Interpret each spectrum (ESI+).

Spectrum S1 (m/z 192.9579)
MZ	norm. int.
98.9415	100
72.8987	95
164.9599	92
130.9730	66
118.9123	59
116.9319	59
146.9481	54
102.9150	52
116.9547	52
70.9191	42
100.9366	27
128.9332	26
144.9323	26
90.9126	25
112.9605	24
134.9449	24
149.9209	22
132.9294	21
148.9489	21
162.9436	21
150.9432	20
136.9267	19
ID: Likely inorganic or metal-containing ion. (p = 0.80). RT = 9.5 min

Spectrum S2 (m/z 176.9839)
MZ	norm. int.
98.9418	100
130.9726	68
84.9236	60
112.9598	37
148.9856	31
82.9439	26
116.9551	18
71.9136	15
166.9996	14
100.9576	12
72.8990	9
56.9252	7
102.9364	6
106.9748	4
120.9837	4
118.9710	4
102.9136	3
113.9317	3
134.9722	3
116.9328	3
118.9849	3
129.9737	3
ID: Likely inorganic or metal-containing ion. (p = 0.80). RT = 9.6 min

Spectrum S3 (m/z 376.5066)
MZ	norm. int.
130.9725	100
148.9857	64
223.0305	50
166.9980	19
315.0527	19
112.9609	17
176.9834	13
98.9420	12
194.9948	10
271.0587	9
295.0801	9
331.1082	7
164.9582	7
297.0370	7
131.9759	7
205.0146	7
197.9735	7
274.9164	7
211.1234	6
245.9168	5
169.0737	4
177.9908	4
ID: Likely inorganic or metal-containing ion. A better scan would help confirm this. (p = 0.77). RT = 9.6 min

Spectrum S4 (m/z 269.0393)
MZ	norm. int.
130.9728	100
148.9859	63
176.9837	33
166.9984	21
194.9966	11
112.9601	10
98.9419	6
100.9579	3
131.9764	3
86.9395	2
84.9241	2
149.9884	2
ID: Likely inorganic or metal-containing ion. (p = 0.80). RT = 9.6 min

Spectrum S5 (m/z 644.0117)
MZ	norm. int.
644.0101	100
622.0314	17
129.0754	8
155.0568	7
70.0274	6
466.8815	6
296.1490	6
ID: Likely inorganic or metal-containing ion. A better scan would help confirm this. (p = 0.78). RT = 9.6 min

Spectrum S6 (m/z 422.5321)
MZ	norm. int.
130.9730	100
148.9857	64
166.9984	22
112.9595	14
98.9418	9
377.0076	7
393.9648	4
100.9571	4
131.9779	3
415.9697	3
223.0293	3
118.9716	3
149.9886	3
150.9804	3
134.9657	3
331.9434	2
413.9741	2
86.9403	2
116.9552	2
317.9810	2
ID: Likely inorganic or metal-containing ion. (p = 0.80). RT = 9.7 min

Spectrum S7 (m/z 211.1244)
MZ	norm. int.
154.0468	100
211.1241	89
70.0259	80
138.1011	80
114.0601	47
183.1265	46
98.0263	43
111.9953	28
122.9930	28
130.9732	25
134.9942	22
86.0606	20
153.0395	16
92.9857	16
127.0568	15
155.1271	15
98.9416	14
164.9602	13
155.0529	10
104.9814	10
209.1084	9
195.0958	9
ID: Unknown. RT = 9.7 min

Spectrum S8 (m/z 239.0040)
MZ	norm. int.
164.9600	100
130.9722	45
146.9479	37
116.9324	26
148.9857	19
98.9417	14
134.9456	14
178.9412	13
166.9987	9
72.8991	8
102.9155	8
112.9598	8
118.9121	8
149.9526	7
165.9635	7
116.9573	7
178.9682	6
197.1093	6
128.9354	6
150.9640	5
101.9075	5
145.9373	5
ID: Likely inorganic or metal-containing ion. (p = 0.80). RT = 9.8 min

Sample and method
Organism listed for the study: Skin microbe isolates
MS platform: impact HD
Preparation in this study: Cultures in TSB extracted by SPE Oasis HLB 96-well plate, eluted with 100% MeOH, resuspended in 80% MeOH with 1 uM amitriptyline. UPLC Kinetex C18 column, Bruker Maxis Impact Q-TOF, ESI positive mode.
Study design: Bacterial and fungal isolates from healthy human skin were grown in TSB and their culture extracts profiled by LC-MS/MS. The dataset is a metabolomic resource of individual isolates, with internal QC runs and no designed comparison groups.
Sample metadata: setting: human skin isolate; medium: TSB; extract: SPE HLB, 100% MeOH elution; material: culture extract of skin isolate
Project: Human Skin Microbiome Isolates
Tags: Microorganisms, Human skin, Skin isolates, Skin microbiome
